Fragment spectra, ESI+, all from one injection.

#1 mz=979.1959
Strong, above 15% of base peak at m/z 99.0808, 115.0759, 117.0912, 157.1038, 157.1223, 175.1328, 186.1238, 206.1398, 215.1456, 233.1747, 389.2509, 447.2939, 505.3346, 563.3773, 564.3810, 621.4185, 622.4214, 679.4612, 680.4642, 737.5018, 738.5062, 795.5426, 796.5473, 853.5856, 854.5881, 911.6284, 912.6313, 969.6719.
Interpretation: Fragments with one fitting formula: 157.1223 C9H17O2+, 117.0912 C6H13O2+, 115.0759 C6H11O2+, 99.0808 C6H11O+. Retention 11.5 min.

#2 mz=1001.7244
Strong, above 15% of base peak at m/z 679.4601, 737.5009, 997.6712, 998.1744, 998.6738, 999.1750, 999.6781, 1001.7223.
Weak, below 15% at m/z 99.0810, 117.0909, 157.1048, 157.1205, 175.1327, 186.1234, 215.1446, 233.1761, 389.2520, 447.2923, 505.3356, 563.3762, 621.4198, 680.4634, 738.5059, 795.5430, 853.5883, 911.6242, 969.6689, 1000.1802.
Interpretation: Fragments with one fitting formula: 117.0909 C6H13O2+, 99.0810 C6H11O+. Retention 11.6 min.

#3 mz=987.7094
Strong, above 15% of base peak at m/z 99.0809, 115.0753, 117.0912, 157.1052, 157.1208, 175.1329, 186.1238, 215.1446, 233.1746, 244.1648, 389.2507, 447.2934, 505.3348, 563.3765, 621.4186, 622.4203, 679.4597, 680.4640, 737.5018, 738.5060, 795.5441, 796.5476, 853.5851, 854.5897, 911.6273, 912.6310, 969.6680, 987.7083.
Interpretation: Fragments with one fitting formula: 117.0912 C6H13O2+, 115.0753 C6H11O2+, 99.0809 C6H11O+. Retention 11.6 min.

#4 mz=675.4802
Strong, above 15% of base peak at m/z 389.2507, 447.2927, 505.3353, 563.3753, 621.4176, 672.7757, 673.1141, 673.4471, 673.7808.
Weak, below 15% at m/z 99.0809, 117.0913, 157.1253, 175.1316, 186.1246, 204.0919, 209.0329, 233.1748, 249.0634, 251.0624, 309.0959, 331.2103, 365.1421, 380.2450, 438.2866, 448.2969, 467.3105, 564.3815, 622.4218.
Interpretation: Fragments with one fitting formula: 117.0913 C6H13O2+, 99.0809 C6H11O+. Retention 11.6 min.

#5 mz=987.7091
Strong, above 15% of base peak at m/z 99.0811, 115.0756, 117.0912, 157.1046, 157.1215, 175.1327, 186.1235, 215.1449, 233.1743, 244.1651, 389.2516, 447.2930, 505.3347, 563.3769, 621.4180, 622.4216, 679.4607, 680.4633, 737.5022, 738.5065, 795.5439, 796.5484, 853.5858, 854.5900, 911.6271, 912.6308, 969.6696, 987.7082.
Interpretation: Fragments with one fitting formula: 117.0912 C6H13O2+, 115.0756 C6H11O2+, 99.0811 C6H11O+. Retention 11.5 min.

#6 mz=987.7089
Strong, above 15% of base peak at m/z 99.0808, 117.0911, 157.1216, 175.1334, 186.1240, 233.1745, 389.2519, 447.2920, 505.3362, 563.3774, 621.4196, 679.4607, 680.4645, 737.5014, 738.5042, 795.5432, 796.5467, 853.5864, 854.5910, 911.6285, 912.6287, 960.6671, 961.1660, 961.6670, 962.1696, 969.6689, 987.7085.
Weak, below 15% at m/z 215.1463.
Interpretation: Fragments with one fitting formula: 117.0911 C6H13O2+, 99.0808 C6H11O+. Retention 11.5 min.

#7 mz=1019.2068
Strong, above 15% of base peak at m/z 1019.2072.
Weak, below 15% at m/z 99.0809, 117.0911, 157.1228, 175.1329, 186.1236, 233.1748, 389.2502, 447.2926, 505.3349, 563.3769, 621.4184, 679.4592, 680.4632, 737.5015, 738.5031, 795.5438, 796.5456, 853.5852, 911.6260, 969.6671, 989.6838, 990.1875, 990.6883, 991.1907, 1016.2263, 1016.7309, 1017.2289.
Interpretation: Fragments with one fitting formula: 157.1228 C9H17O2+, 117.0911 C6H13O2+, 99.0809 C6H11O+. Retention 11.7 min.

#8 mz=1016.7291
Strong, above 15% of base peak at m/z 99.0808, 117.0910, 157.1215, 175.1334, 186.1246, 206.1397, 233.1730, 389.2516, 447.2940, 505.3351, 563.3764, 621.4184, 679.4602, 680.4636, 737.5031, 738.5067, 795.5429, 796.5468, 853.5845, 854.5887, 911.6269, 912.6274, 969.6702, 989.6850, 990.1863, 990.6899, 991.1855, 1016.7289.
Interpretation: Fragments with one fitting formula: 117.0910 C6H13O2+, 99.0808 C6H11O+. Retention 11.8 min.

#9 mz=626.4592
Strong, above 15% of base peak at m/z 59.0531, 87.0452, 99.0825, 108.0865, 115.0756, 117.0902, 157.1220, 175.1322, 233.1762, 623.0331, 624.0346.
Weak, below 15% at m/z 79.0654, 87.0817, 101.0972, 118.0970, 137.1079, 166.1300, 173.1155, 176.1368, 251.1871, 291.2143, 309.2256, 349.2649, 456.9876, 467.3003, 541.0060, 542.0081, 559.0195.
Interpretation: Fragments with one fitting formula: 118.0970 C4H12N3O+, 115.0756 C6H11O2+. Retention 11.4 min.

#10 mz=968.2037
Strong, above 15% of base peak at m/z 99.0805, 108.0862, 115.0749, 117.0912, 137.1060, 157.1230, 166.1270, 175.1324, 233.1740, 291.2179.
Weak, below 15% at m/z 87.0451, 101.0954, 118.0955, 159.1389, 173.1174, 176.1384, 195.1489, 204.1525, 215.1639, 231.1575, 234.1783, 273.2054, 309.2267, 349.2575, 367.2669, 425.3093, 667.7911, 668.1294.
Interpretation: Fragments with one fitting formula: 173.1174 C9H17O3+, 159.1389 C9H19O2+, 157.1230 C9H17O2+, 117.0912 C6H13O2+, 99.0805 C6H11O+. Retention 11.6 min.

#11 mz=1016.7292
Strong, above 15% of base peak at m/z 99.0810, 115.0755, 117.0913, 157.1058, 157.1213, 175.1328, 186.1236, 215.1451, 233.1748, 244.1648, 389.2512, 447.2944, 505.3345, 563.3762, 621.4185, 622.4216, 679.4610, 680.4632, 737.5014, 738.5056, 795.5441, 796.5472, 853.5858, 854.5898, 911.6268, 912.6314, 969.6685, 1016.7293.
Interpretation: Fragments with one fitting formula: 117.0913 C6H13O2+, 115.0755 C6H11O2+, 99.0810 C6H11O+. Retention 11.8 min.

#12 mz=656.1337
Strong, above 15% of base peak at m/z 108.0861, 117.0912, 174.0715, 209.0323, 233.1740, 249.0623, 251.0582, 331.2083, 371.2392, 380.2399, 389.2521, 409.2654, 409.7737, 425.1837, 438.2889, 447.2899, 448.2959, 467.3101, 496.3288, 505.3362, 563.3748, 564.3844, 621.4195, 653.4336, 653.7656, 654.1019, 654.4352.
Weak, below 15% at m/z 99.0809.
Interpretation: Fragments with one fitting formula: 117.0912 C6H13O2+, 99.0809 C6H11O+. Retention 11.4 min.

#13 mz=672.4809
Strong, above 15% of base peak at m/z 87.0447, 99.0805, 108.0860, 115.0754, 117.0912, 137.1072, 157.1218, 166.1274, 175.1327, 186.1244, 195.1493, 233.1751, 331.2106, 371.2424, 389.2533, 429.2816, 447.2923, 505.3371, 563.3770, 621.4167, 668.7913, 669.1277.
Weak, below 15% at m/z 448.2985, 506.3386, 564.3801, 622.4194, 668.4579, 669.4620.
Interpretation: Fragments with one fitting formula: 137.1072 C8H13N2+, 117.0912 C6H13O2+, 115.0754 C6H11O2+, 99.0805 C6H11O+, 87.0447 C4H7O2+. Retention 11.8 min.

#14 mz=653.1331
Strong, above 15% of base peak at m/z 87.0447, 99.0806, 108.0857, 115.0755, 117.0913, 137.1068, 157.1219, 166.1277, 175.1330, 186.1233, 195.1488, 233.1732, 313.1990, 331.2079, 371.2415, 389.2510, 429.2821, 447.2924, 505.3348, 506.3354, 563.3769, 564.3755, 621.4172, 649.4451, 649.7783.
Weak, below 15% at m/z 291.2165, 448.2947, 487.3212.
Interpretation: Fragments with one fitting formula: 137.1068 C8H13N2+, 117.0913 C6H13O2+, 115.0755 C6H11O2+, 99.0806 C6H11O+, 87.0447 C4H7O2+. Retention 11.5 min.

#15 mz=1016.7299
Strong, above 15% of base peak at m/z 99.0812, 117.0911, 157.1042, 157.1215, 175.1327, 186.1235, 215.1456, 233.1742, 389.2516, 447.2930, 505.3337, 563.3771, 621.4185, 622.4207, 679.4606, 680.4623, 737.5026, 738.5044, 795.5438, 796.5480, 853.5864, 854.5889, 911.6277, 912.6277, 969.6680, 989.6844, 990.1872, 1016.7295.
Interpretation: Fragments with one fitting formula: 117.0911 C6H13O2+, 99.0812 C6H11O+. Retention 11.8 min.

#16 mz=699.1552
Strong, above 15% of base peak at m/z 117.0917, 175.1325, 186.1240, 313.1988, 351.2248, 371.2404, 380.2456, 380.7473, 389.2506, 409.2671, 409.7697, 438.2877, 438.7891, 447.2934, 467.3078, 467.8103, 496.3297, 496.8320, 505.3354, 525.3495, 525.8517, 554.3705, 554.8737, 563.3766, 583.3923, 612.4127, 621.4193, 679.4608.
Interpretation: Fragments with one fitting formula: 117.0917 C6H13O2+. Retention 12.0 min.

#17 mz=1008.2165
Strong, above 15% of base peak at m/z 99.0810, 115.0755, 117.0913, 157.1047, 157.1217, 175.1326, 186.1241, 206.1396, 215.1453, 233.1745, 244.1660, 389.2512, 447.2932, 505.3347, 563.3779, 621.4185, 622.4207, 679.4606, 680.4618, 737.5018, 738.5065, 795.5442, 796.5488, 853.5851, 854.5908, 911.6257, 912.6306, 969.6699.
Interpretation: Fragments with one fitting formula: 117.0913 C6H13O2+, 115.0755 C6H11O2+, 99.0810 C6H11O+. Retention 11.8 min.

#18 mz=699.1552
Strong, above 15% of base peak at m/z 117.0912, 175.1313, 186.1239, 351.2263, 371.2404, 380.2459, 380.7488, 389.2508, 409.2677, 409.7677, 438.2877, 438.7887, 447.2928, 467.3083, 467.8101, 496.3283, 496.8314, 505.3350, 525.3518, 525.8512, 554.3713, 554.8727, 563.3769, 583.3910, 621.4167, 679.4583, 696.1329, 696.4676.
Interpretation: Fragments with one fitting formula: 117.0912 C6H13O2+. Retention 12.0 min.

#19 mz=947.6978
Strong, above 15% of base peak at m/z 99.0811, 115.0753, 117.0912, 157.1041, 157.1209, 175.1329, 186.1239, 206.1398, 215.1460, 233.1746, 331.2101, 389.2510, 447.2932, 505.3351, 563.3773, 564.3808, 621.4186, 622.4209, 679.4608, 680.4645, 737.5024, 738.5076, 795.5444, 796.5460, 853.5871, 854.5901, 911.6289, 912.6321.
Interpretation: Fragments with one fitting formula: 117.0912 C6H13O2+, 115.0753 C6H11O2+, 99.0811 C6H11O+. Retention 11.4 min.

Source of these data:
Source given for the study: food fermentation metagenome
MS platform: maXis
Preparation in this study: Standard ethanol extraction; C18 reversed-phase UHPLC, Bruker maXis Impact QTOF, positive polarity LC-MS/MS.
Sample: material: Belgian Abbey Yeast; food category: Yeast; extract: ethanol; method: C18 RP-UHPLC, positive polarity, maXis Impact
Data set: GFOP - Food - Plate18 fermentedLQ
Accession: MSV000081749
